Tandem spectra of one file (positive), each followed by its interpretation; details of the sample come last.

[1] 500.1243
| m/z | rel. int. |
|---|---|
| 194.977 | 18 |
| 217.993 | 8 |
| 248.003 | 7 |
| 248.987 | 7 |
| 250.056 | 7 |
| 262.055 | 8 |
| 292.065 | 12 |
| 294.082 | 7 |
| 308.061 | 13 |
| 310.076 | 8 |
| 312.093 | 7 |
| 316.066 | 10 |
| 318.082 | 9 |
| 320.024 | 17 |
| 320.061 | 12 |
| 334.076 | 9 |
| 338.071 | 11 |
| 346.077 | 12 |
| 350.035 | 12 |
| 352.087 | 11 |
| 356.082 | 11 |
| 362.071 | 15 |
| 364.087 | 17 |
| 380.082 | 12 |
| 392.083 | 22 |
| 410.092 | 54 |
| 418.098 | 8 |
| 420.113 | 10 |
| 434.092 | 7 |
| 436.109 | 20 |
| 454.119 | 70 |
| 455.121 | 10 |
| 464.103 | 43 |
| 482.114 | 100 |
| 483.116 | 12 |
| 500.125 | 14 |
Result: Probably not a sample metabolite as such: iron adduct ion, FeC17H34NO10S+. Confidence 0.65. Retention 48 s.

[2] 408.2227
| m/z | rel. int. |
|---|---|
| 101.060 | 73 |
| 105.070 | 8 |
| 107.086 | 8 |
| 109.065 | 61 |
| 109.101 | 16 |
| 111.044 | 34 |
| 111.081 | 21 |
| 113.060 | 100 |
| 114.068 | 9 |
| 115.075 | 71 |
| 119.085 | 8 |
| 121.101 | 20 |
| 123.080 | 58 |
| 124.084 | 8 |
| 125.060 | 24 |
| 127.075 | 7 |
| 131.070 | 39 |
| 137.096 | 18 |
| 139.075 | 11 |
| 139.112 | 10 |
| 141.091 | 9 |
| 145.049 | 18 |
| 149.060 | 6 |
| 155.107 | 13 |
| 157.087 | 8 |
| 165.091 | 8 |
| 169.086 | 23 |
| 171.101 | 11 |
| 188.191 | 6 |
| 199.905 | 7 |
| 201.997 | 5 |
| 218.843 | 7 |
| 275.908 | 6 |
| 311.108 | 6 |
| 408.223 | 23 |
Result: Likely formula C18H30O9 ([M+NH4]+, ion C18H34NO9+). Confidence 0.76. Retention 281 s.
Peak assignments: 101.060 C5H9O2+ | 105.070 C8H9+ | 107.086 C8H11+ | 109.065 C7H9O+ | 109.101 C8H13+ | 111.044 C6H7O2+ | 111.081 C7H11O+ | 113.060 C6H9O2+ | 115.075 C6H11O2+ | 119.085 C9H11+ | 121.101 C9H13+ | 123.080 C8H11O+ | 125.060 C7H9O2+ | 127.075 C7H11O2+ | 131.070 C6H11O3+ | 137.096 C9H13O+ | 139.075 C8H11O2+ | 139.112 C9H15O+ | 141.091 C8H13O2+ | 145.049 C6H9O4+ | 149.060 C9H9O2+ | 155.107 C9H15O2+ | 157.087 C8H13O3+ | 165.091 C10H13O2+ | 169.086 C9H13O3+ | 171.101 C9H15O3+ | 201.997 C6H4NO7+ | 408.223 C18H34NO9+ (precursor)

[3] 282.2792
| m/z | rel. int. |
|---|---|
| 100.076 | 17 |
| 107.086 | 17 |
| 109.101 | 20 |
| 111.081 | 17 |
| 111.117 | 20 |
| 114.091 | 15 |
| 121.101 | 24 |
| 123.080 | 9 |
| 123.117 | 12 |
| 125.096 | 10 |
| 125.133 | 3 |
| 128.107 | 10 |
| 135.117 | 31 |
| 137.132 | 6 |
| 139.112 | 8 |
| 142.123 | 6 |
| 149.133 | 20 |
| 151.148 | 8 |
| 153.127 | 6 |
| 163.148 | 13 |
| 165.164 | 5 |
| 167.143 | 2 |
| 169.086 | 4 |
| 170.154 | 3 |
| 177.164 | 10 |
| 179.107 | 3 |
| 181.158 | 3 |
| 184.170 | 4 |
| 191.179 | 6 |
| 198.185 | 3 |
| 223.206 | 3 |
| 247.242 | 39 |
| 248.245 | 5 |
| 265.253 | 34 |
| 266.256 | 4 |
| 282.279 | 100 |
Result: A weak lead: FA 18:1 amide, C18H35NO, [M+H]+. Confidence 0.52. Retention 494 s.
Peak assignments: 100.076 C5H10NO+ | 107.086 C8H11+ | 109.101 C8H13+ | 111.081 C7H11O+ | 111.117 C8H15+ | 114.091 C6H12NO+ | 121.101 C9H13+ | 123.080 C8H11O+ | 123.117 C9H15+ | 125.096 C8H13O+ | 125.133 C9H17+ | 128.107 C7H14NO+ | 135.117 C10H15+ | 137.132 C10H17+ | 139.112 C9H15O+ | 142.123 C8H16NO+ | 149.133 C11H17+ | 151.148 C11H19+ | 153.127 C10H17O+ | 165.164 C12H21+ | 167.143 C11H19O+ | 170.154 C10H20NO+ | 181.158 C12H21O+ | 184.170 C11H22NO+ (C7H14 lost) | 198.185 C12H24NO+ (C6H12 lost) | 223.206 C15H27O+ (C3H9N lost) | 247.242 C18H31+ (H2O + NH3 lost) | 265.253 C18H33O+ (NH3 lost) | 282.279 C18H36NO+ (precursor)

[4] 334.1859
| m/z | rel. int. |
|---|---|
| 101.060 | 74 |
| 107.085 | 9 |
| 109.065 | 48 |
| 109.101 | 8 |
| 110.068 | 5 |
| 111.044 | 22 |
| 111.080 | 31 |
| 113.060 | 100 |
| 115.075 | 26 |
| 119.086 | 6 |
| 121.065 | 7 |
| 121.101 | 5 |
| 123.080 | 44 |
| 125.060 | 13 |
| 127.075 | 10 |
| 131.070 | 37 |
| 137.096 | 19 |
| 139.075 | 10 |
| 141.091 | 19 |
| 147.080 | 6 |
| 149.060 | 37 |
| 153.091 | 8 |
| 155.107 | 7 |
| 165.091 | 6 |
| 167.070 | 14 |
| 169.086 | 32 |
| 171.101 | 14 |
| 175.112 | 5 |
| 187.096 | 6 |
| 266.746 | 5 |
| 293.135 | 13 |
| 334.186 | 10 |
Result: Likely formula C15H24O7 ([M+NH4]+, ion C15H28NO7+). Confidence 0.87. Retention 270 s.
Peak assignments: 101.060 C5H9O2+ | 107.085 C8H11+ | 109.065 C7H9O+ | 109.101 C8H13+ | 111.044 C6H7O2+ | 111.080 C7H11O+ | 113.060 C6H9O2+ | 115.075 C6H11O2+ | 119.086 C9H11+ | 121.065 C8H9O+ | 121.101 C9H13+ | 123.080 C8H11O+ | 125.060 C7H9O2+ | 127.075 C7H11O2+ | 131.070 C6H11O3+ | 137.096 C9H13O+ | 139.075 C8H11O2+ | 141.091 C8H13O2+ | 147.080 C10H11O+ | 149.060 C9H9O2+ | 153.091 C9H13O2+ | 155.107 C9H15O2+ | 165.091 C10H13O2+ | 167.070 C9H11O3+ | 169.086 C9H13O3+ | 171.101 C9H15O3+ | 175.112 C12H15O+ | 187.096 C9H15O4+ | 334.186 C15H28NO7+ (precursor)

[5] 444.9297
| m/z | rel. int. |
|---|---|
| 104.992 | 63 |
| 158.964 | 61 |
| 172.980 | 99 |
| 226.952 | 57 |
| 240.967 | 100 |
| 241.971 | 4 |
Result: Reads as inorganic or metal-containing ion. Confidence 0.80. Retention 647 s.

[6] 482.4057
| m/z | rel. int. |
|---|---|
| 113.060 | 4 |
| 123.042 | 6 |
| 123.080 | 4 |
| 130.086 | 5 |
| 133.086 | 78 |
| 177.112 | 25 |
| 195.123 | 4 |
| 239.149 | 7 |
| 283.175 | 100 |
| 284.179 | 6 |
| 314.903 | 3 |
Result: Likely formula C25H52O7 ([M+NH4]+, ion C25H56NO7+). Confidence 0.89. Retention 482 s.
Peak assignments: 113.060 C6H9O2+ | 239.149 C10H23O6+ | 283.175 C12H27O7+
Chance of each structure for C25H52O7 [M+NH4]+: 0.24 CCCCCCCCCCCCCOCCOCCOCCOCCOCCOCCO | 0.08 CCCCCCCCCCCC(C)OCCOCCOCCOCCOCCOCCO (in silico) | 0.68 other

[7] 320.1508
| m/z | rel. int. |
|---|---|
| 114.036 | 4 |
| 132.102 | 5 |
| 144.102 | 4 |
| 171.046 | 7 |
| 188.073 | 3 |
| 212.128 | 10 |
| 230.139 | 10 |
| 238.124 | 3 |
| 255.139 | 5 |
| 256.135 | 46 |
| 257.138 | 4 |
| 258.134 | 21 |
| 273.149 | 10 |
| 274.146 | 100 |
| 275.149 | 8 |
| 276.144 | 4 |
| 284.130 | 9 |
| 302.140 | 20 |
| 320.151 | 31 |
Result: Neutral losses: H2O to 302.140, CH2O2 to 274.146, CH2O2 + H2O to 256.135. By mass alone: 132.102 C6H14NO2+. No formula scored well. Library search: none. Retention 36 s.

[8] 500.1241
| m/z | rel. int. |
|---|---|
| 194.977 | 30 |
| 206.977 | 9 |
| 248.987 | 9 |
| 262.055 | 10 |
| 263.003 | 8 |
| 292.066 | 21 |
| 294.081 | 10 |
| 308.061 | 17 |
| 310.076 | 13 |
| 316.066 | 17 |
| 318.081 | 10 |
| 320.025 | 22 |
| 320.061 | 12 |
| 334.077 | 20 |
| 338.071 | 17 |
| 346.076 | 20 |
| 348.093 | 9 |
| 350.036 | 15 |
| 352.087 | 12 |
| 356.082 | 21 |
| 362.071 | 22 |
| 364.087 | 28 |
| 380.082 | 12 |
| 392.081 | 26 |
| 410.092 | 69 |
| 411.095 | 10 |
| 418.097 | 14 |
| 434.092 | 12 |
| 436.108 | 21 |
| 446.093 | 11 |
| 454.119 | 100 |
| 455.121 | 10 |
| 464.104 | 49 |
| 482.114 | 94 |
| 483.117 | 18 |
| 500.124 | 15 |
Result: Probably not a sample metabolite as such: iron adduct ion, FeC17H34NO10S+. Confidence 0.65. Retention 43 s.

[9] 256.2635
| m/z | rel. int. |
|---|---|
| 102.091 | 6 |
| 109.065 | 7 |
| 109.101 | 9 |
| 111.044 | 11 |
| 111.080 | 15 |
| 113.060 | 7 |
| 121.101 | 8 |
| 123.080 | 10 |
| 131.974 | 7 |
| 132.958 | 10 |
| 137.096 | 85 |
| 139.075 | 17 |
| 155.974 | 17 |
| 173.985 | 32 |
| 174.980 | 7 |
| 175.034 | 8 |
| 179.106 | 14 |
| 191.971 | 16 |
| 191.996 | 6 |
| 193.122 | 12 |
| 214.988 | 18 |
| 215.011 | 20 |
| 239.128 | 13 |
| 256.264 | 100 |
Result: By mass alone: 102.091 C5H12NO+. No formula scored well. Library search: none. Retention 490 s.

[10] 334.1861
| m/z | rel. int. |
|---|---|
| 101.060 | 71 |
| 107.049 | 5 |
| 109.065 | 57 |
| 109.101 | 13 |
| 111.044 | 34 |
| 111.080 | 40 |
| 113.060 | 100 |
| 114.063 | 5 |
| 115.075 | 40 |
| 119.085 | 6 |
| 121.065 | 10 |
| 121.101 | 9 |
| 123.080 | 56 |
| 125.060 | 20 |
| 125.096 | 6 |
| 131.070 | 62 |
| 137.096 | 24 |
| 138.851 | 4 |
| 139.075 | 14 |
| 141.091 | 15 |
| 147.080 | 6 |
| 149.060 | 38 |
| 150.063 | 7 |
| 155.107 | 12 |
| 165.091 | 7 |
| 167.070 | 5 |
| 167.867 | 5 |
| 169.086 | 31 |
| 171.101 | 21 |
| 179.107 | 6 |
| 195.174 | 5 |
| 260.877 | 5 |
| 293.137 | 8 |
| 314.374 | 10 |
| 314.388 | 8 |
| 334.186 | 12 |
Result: Likely formula C15H24O7 ([M+NH4]+, ion C15H28NO7+). Confidence 0.86. Retention 262 s.
Peak assignments: 101.060 C5H9O2+ | 107.049 C7H7O+ | 109.065 C7H9O+ | 109.101 C8H13+ | 111.044 C6H7O2+ | 111.080 C7H11O+ | 113.060 C6H9O2+ | 115.075 C6H11O2+ | 119.085 C9H11+ | 121.065 C8H9O+ | 121.101 C9H13+ | 123.080 C8H11O+ | 125.060 C7H9O2+ | 125.096 C8H13O+ | 131.070 C6H11O3+ | 137.096 C9H13O+ | 139.075 C8H11O2+ | 141.091 C8H13O2+ | 147.080 C10H11O+ | 149.060 C9H9O2+ | 155.107 C9H15O2+ | 165.091 C10H13O2+ | 167.070 C9H11O3+ | 169.086 C9H13O3+ | 171.101 C9H15O3+ | 179.107 C11H15O2+ | 195.174 C13H23O+ | 334.186 C15H28NO7+ (precursor)

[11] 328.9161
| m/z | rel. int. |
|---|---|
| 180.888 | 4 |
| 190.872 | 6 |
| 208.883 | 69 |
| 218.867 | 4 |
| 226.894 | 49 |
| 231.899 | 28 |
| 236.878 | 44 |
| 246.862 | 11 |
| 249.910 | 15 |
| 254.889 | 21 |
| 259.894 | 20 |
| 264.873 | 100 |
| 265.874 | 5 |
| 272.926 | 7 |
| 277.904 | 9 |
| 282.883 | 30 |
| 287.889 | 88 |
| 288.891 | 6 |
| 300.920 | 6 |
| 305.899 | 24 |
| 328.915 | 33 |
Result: Reads as inorganic or metal-containing ion. Confidence 0.80. Retention 658 s.

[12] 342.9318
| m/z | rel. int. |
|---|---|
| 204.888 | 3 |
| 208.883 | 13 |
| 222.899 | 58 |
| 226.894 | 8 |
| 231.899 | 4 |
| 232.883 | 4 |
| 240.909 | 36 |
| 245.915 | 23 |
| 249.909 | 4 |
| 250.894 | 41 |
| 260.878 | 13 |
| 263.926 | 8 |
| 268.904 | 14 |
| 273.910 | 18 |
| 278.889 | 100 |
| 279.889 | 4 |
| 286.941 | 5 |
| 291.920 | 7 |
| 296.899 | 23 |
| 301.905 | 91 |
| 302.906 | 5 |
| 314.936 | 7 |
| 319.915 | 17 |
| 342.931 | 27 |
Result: Reads as inorganic or metal-containing ion. Confidence 0.80. Retention 658 s.

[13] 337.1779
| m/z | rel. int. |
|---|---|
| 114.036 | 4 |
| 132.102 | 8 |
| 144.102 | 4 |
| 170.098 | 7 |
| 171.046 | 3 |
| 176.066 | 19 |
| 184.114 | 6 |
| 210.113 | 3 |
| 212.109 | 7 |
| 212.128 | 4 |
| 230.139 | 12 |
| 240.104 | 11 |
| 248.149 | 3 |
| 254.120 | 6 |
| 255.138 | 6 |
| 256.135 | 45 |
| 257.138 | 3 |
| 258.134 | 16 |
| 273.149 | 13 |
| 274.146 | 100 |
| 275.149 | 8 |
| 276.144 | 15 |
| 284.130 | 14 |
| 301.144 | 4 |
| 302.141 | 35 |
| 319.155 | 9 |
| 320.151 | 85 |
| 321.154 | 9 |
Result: Neutral losses: NH3 to 320.151, H2O + NH3 to 302.141. By mass alone: 132.102 C6H14NO2+. No formula scored well. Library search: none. Retention 38 s.

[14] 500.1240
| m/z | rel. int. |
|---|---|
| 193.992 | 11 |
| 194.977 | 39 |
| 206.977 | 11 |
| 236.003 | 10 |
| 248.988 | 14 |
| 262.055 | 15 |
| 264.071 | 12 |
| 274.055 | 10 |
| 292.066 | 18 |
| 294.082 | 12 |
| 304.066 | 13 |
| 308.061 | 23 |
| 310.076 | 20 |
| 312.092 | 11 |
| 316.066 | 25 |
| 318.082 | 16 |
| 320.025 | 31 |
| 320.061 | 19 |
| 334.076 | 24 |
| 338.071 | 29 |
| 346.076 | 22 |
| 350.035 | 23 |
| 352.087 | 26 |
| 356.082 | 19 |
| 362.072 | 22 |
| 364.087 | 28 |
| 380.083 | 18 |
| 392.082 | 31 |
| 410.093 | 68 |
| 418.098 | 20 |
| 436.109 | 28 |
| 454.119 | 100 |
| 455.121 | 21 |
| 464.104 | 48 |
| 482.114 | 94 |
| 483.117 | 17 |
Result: Probably not a sample metabolite as such: iron adduct ion, FeC17H34NO10S+. Confidence 0.65. Retention 37 s.

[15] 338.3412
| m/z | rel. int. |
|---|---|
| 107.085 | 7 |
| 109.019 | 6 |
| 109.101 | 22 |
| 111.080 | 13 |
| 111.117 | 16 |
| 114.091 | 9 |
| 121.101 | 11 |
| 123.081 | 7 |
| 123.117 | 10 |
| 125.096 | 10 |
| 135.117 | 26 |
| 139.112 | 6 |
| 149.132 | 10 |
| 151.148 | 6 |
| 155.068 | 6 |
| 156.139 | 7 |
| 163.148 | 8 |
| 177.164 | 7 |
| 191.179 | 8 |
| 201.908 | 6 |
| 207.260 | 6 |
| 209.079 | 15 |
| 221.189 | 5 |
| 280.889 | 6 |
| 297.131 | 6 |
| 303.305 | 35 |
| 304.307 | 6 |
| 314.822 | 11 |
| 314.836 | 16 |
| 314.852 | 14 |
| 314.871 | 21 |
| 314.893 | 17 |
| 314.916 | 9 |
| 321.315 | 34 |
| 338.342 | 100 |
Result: Probably FA 22:1 amide, C22H43NO, as [M+H]+. Confidence 0.88. Retention 509 s.
Peak assignments: 107.085 C8H11+ | 109.101 C8H13+ | 111.080 C7H11O+ | 111.117 C8H15+ | 114.091 C6H12NO+ | 121.101 C9H13+ | 123.081 C8H11O+ | 123.117 C9H15+ | 125.096 C8H13O+ | 135.117 C10H15+ | 139.112 C9H15O+ | 149.132 C11H17+ | 151.148 C11H19+ | 156.139 C9H18NO+ | 163.148 C12H19+ | 177.164 C13H21+ | 303.305 C22H39+ (H2O + NH3 lost) | 321.315 C22H41O+ (NH3 lost) | 338.342 C22H44NO+ (precursor)

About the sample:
Source: Mus musculus
Acquired on: Q Exactive
Study design: Primary mouse neuronal cultures were fractionated by C18 reversed-phase chromatography and the collected fractions analysed by untargeted LC-MS/MS.
Sample metadata: method: Q Exactive, C18 reverse phase, ESI positive, data-dependent MS/MS; material: primary neuronal culture; extract: methanol-water (1:1), C18 fractions
Data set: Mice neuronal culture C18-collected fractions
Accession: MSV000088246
